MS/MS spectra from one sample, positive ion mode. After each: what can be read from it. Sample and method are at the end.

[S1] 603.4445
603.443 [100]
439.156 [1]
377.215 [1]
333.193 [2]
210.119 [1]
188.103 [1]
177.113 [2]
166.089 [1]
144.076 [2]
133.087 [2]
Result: C31H64NaO9+; most likely C31H64O9 as [M+Na]+. No structure assigned. Estimated probability 0.78. Retention 9.9 min.
Peak formulas, by exact mass: 377.215 = C16H34NaO8+; 603.443 = precursor
Ranked candidates for C31H64O9 [M+Na]+: CCCCCCCCCCCCCCCOCCOCCOCCOCCOCCOCCOCCOCCO, p=0.28; CCCCCCCCCCCCCOCCOCCOCCOCCOCCOCCOCCOCCOCC, p=0.16; CCCCCCCCCCCCOCC(C)OCC(C)OCC(C)OCCOCCOCCOCCOCCO, p=0.04; none of these, p=0.52

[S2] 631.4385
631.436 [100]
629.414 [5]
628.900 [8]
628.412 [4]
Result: Composition C32H64NaO10+; not identified further. This ion alone may not settle the call. Retention 9.9 min.

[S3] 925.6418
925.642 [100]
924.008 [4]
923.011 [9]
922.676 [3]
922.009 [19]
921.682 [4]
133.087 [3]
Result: Ion formula probably C46H94NaO16+. This ion alone may not settle the call. Retention 10.1 min.

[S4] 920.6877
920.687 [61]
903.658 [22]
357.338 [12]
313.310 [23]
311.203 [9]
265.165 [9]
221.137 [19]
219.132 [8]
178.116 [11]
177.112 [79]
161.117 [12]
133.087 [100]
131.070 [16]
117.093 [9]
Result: Tentatively CCCCCCCCCCCCCCCCOCCOCCOCCOCCOCCOCCOCCOCCOCCOCCOCCOCCOCCOCCOCCO or a related isomer (C46H94O16, [M+NH4]+). Likely class: Organooxygen compounds. Estimated probability 0.51. Retention 10.1 min.
Peak formulas, by exact mass: 117.093 = C6H13O2+; 131.070 = C6H11O3+; 161.117 = C8H17O3+; 221.137 = C10H21O5+; 265.165 = C12H25O6+; 313.310 = C20H41O2+; 357.338 = C22H45O3+; 903.658 = C46H95O16+ loss of NH3; 920.687 = precursor
Ranked candidates for C46H94O16 [M+NH4]+: CCCCCCCCCCCCCCCCOCCOCCOCCOCCOCCOCCOCCOCCOCCOCCOCCOCCOCCOCCOCCO, p=0.17; none of these, p=0.83

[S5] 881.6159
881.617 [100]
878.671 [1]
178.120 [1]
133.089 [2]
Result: Composition C44H90NaO15+; not identified further. This ion alone may not settle the call. Retention 10.1 min.

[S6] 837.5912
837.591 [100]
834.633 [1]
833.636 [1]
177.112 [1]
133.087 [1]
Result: C42H86NaO14+; most likely C42H86O14 as [M+Na]+. No structure assigned. This ion alone may not settle the call. Estimated probability 0.76. Retention 10.2 min.

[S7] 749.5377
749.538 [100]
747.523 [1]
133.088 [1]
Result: Composition C38H78NaO12+; not identified further. This ion alone may not settle the call. Retention 10.2 min.

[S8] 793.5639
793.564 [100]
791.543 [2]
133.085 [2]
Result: Tentatively CCCCCCCCCCCCCCCCOCCOCCOCCOCCOCCOCCOCCOCCOCCOCCOCCOCCO or a related isomer (C40H82O13, [M+Na]+). This ion alone may not settle the call. Estimated probability 0.50. Retention 10.2 min.

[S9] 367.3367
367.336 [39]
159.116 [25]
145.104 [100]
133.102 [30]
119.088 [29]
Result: Ion formula probably C27H43+. Some main peaks are unassigned, so the spectrum may be mixed. Retention 10.4 min.

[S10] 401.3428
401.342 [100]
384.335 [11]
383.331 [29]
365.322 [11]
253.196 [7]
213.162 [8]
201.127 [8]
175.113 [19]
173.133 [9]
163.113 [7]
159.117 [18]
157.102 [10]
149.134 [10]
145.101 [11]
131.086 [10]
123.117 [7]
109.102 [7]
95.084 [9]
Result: C27H45O2+; most likely C27H44O2 as [M+H]+. No structure assigned. Likely class: Steroids and steroid derivatives. This scan alone may not settle the call. Estimated probability 0.91. Retention 10.7 min.
Peak formulas, by exact mass: 95.084 = C7H11+; 109.102 = C8H13+; 123.117 = C9H15+; 131.086 = C10H11+; 145.101 = C11H13+; 149.134 = C11H17+; 157.102 = C12H13+; 159.117 = C12H15+; 163.113 = C11H15O+; 173.133 = C13H17+; 175.113 = C12H15O+; 201.127 = C14H17O+; 213.162 = C16H21+ loss of C11H24O2; 365.322 = C27H41+ loss of 2 H2O; 383.331 = C27H43O+ loss of H2O; 401.342 = precursor
Ranked candidates for C27H44O2 [M+H]+: 7-Oxocholesterol, CC(C)CCCC(C)C1CCC2C3C(=O)C=C4CC(O)CCC4(C)C3CCC12C, p=0.47; CC(C)CCCC(C)C1CCC2C3=C(C(=O)CC21C)C1(C)CC(O)CCC1CC3, p=0.06; CC1=C(C=CC2=CCCC3(C)C2CCC3C(C)CCCC(C)C)CC(O)CC1O, p=0.05; CC(C)CCCC(C)C1CCC2C3C(=O)C=C4CCCC(O)C4(C)C3CCC12C, p=0.05; CC(C)CCCC(C)C1CCC2C3=C(C(=O)CC21C)C1(C)CCC(O)CC1CC3, p=0.04; none of these, p=0.33

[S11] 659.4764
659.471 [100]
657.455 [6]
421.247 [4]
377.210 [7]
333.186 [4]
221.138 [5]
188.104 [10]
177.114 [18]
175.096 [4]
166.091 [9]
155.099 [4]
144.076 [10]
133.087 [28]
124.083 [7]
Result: Ion formula probably C34H68NaO10+. This scan alone may not settle the call. Estimated probability 0.59. Retention 10.7 min.
Peak formulas, by exact mass: 175.096 = C8H15O4+; 377.210 = C16H34NaO8+; 421.247 = C20H37O9+; 659.471 = precursor
Ranked candidates for C34H68O10 [M+Na]+: CCCCCCCCCCCCCCCCCC(=O)OCCOCCOCCOCCOCCOCCOCCOCCO, p=0.36; none of these, p=0.64

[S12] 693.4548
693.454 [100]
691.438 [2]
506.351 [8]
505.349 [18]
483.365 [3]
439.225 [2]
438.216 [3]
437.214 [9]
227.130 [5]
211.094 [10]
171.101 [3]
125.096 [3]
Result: Ion formula probably C37H66NaO10+. Retention 10.8 min.
Peak formulas, by exact mass: 125.096 = C8H13O+; 211.094 = C9H16NaO4+; 227.130 = C12H19O4+; 437.214 = C21H34NaO8+; 439.225 = C21H36NaO8+; 693.454 = precursor

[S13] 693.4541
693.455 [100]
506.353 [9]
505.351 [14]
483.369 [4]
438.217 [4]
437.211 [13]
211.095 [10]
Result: Ion formula probably C37H66NaO10+. Retention 10.8 min.
Peak formulas, by exact mass: 437.211 = C21H34NaO8+; 693.455 = precursor

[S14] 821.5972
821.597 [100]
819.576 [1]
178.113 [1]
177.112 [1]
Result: Ion formula probably C42H86NaO13+. This scan alone may not settle the call. Retention 11.1 min.

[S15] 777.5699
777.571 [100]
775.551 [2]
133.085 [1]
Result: Composition C40H82NaO12+; not identified further. This ion alone may not settle the call. Retention 11.1 min.

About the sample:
Species named by the depositors: Homo sapiens
Acquired on: maXis
Preparation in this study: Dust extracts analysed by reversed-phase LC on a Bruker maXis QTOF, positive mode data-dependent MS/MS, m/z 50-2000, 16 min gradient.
Health: no asthma
Material: child mattress dust
Project: Mattress Dust
Keywords: asthma
Repository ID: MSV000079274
